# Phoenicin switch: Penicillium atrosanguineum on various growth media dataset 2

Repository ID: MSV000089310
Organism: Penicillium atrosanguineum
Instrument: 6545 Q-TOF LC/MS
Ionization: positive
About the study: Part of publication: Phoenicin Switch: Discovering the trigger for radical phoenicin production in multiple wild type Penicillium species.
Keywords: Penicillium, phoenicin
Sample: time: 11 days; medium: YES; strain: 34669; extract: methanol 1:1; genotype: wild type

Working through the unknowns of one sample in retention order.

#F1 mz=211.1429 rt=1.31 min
43.0173:67[C2H3O+] 43.0537:54[C3H7+] 44.0484:164[C2H6N+] 57.0195:49 58.0273:55[C2H4NO+] 70.0648:999[C4H8N+] 72.0440:201[C3H6NO+] 91.0533:110[C7H7+] 93.0517:52 147.0094:43
[M+H]+ of C11H18N2O2; a weak lead is Cyclo(proline-leucine), CC(C)CC1NC(=O)C2CCCN2C1=O or something close to it. Class: Carboxylic acids and derivatives. Confidence 0.62.
Possible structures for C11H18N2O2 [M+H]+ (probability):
  Cyclo(proline-leucine), CC(C)CC1NC(=O)C2CCCN2C1=O 62%
  CC(C)C1C(=O)N2CCCC2C(=O)N1C 4%
  none of these 34%

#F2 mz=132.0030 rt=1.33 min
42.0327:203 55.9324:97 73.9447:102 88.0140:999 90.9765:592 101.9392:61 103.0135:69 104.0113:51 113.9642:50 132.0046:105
Likely salt cluster ion: C3H4NO2Na2+. This scan alone may not settle the call. Confidence 0.95.

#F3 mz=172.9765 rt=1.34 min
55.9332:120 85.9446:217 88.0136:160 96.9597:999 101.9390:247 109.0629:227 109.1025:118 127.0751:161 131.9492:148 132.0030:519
Reads as inorganic or metal-containing ion. Confidence 0.80.

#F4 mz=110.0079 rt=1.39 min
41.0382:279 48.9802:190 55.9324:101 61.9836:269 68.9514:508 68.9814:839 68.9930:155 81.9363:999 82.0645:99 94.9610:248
Reads as inorganic or metal-containing ion. Confidence 0.80.

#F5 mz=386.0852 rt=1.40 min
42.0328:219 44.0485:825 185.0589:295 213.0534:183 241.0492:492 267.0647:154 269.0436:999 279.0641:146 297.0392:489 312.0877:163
Reads as metal adduct ion. Confidence 0.67.

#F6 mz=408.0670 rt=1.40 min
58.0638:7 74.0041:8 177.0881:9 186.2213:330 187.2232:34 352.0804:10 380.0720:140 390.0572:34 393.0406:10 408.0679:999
Best ion formula, uncertain: C19H15NNaO8+. Another ion of the same compound would help confirm this.

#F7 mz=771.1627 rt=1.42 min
44.0486:69[C2H6N+] 206.0426:20 299.0516:22 312.0844:22 325.0697:25 340.0796:143[C18H14NO6+] 358.0914:66[C18H16NO7+] 368.0757:999[C19H14NO7+] 369.0797:45 386.0855:563[C19H16NO8+]
Best ion formula, uncertain: C38H31N2O16+. Confidence 0.51.

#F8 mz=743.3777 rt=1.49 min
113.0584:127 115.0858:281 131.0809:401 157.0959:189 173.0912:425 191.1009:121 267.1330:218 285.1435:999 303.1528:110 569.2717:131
Fragments with one fitting formula: 115.0858 C5H11N2O+. No formula scored well. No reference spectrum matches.

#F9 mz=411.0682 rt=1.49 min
187.2270:36 299.0509:32 307.0207:25 325.0308:999 328.9764:22 328.9956:32 351.0461:73[C17H12NaO7+ loss of C2H4O2] 353.0248:209 393.0545:30 411.0666:127[C19H16NaO9+ precursor]
Likely formula C19H16O9 ([M+Na]+, ion C19H16NaO9+). Another ion of the same compound would help confirm this. Confidence 0.88.

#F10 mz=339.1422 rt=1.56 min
175.0387:134[C10H7O3+] 189.0543:55[C11H9O3+] 193.0476:84[C10H9O4+] 207.0647:57[C11H11O4+] 267.0996:69[C17H15O3+ loss of H8O4] 275.1270:65[C16H19O4+ loss of CH2O2 + H2O] 285.1116:405[C17H17O4+ loss of 3 H2O] 298.0227:76 303.1222:999[C17H19O5+ loss of 2 H2O] 321.1316:65[C17H21O6+ loss of H2O]
Likely formula C17H22O7 ([M+H]+, ion C17H23O7+). Confidence 0.73.

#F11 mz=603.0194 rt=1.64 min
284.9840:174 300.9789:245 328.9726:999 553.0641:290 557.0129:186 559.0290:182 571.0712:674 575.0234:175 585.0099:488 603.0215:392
Precursor loses H2O to 585.0099, CO to 575.0234, CO2 to 559.0290, CH2O2 to 557.0129. No formula scored well. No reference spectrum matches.

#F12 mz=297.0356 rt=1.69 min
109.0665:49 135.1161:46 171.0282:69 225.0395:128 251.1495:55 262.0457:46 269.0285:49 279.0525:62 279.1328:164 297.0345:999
Best ion formula, uncertain: C14H10NaO6+. Another ion of the same compound would help confirm this.

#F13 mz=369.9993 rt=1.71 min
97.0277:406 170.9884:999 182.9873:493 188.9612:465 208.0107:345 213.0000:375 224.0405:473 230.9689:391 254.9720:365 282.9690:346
No formula scored well. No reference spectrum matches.

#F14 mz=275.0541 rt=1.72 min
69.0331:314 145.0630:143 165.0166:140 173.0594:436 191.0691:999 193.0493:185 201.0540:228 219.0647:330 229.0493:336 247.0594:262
Reads as metal adduct ion. Confidence 0.63.

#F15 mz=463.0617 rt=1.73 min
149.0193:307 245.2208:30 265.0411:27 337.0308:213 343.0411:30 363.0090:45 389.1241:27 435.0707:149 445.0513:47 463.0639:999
Precursor loses H2O to 445.0513. Ranked ion formulas (unconfirmed): C19H15N2O12+, score 0.52. Under C19H15N2O12+: fragments: 445.0513 C19H13N2O11+, 435.0707 C18H15N2O11+, 149.0193 C3H5N2O5+. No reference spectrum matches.

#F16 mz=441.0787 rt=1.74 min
43.0173:155[C2H3O+] 127.0372:150[C6H7O3+] 315.0491:265[C16H11O7+] 357.0596:218[C18H13O8+ loss of C4H4O2] 371.0738:265[C19H15O8+ loss of C3H2O2] 395.0770:267[C21H15O8+ loss of CH2O2] 399.0672:264[C20H15O9+ loss of C2H2O] 413.0843:205[C21H17O9+ loss of CO] 423.0712:802[C22H15O9+ loss of H2O] 441.0804:999[C22H17O10+ precursor]
Best ion formula, uncertain: C22H17O10+. Confidence 0.51.

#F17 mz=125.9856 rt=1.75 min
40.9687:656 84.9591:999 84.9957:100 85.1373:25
Likely calcium adduct ion: CaC3H4NO2+. This scan alone may not settle the call. Confidence 0.70.

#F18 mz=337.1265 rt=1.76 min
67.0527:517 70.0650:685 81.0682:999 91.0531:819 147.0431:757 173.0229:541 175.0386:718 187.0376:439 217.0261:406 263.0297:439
Fragments with one fitting formula: 70.0650 C4H8N+. Commonly read as 70.0650 (proline immonium), though other structures fit. No formula scored well. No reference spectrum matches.

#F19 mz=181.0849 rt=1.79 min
56.9645:187 77.0374:511[C6H5+] 79.0540:601[C6H7+] 91.0388:230[C3H7O3+ loss of C7H6] 91.0547:999[C7H7+ loss of C3H6O3] 93.0684:608[C7H9+ loss of C3H4O3] 107.0842:994[C8H11+ loss of C2H2O3] 115.0519:227 135.0789:958[C9H11O+ loss of CH2O2] 139.0860:322
Likely formula C10H12O3 ([M+H]+, ion C10H13O3+). Confidence 0.73.
Possible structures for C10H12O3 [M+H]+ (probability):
  2-methyl-4-oxatricyclo[5.2.1.02,6]decane-3,5-dione, CC12C(=O)OC(=O)C1C1CCC2C1 10%
  none of these 90%

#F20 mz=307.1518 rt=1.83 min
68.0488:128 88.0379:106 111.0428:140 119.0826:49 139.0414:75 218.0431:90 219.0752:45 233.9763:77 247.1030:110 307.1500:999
Ion formula C15H24NaO5+; adduct and structure open. Another ion of the same compound would help confirm this.

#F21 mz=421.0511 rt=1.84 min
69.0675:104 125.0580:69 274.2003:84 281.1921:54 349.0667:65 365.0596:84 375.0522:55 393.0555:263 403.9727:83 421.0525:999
Ion formula C20H14NaO9+; adduct and structure open. Another ion of the same compound would help confirm this.

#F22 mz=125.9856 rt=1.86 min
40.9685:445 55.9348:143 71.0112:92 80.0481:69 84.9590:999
Reads as inorganic or metal-containing ion. Confidence 0.80.

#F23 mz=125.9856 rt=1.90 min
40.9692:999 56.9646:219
Reads as inorganic or metal-containing ion. This scan alone may not settle the call. Confidence 0.75.

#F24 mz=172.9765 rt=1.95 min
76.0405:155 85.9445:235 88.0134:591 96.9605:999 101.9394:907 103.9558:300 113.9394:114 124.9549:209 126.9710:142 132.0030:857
Reads as inorganic or metal-containing ion. Confidence 0.80.

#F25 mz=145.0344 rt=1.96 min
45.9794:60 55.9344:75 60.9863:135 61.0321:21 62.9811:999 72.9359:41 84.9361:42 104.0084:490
Reads as inorganic or metal-containing ion. This scan alone may not settle the call. Confidence 0.69.

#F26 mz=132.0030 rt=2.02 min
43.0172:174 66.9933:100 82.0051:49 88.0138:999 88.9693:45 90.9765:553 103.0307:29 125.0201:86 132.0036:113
Reads as inorganic or metal-containing ion. This scan alone may not settle the call. Confidence 0.78.

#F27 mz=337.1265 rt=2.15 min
217.0494:12 273.1121:16 283.0952:21 301.1057:170[C17H17O5+ loss of 2 H2O] 319.1169:541[C17H19O6+ loss of H2O] 337.1278:999[C17H21O7+ precursor]
Likely formula C17H20O7 ([M+H]+, ion C17H21O7+). This scan alone may not settle the call. Confidence 0.81.

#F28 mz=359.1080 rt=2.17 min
69.0703:50[C5H9+] 84.0425:24 341.0982:999[C17H18NaO6+ loss of H2O] 342.2237:28 359.1087:997[C17H20NaO7+ precursor]
Likely formula C17H20O7 ([M+Na]+, ion C17H20NaO7+). Another ion of the same compound would help confirm this. Confidence 0.88.

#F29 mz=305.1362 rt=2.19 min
43.0533:304[C3H7+] 55.0541:701[C4H7+] 67.0536:999[C5H7+] 79.0528:523[C6H7+] 81.0689:475[C6H9+] 109.1007:393[C8H13+] 171.0423:307[C11H7O2+] 175.0378:733[C10H7O3+] 187.0365:789[C11H7O3+] 189.0566:456
Best ion formula, uncertain: C17H21O5+. Another ion of the same compound would help confirm this. Confidence 0.69.

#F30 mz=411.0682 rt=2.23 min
205.0492:233[C11H9O4+] 233.0430:611[C12H9O5+] 337.0697:153[C19H13O6+ loss of C2H2O3] 347.0551:66[C20H11O6+ loss of CH2O2 + H2O] 355.0789:69[C19H15O7+ loss of C2O2] 365.0645:318[C20H13O7+ loss of CH2O2] 367.0789:101[C20H15O7+ loss of CO2] 383.0747:285[C20H15O8+ loss of CO] 393.0591:999[C21H13O8+ loss of H2O] 411.0700:948[C21H15O9+ precursor]
Likely formula C21H14O9 ([M+H]+, ion C21H15O9+). Confidence 0.89.

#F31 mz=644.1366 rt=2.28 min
44.0486:275[C2H6N+] 112.0392:999[C5H6NO2+] 552.1219:219 555.0911:135 590.1100:215 598.1306:169[C30H25NNaO11+ loss of CH2O2] 608.1164:246 611.1055:167 626.1297:301[C31H25NNaO12+ loss of H2O] 644.1325:151[C31H27NNaO13+ precursor]
Best ion formula, uncertain: C31H27NNaO13+. Confidence 0.51.

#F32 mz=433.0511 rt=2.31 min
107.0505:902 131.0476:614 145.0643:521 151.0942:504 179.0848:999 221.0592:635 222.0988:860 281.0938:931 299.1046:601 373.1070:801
Ion formula C21H14NaO9+; adduct and structure open. Another ion of the same compound would help confirm this.

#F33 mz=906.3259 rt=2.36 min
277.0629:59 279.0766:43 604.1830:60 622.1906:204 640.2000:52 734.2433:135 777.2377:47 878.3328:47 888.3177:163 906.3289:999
Precursor loses H2O to 888.3177, CO to 878.3328. No formula scored well. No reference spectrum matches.

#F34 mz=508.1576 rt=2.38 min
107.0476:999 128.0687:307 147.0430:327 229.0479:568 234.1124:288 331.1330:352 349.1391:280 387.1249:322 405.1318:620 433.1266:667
Reads as metal adduct ion. Confidence 0.57.
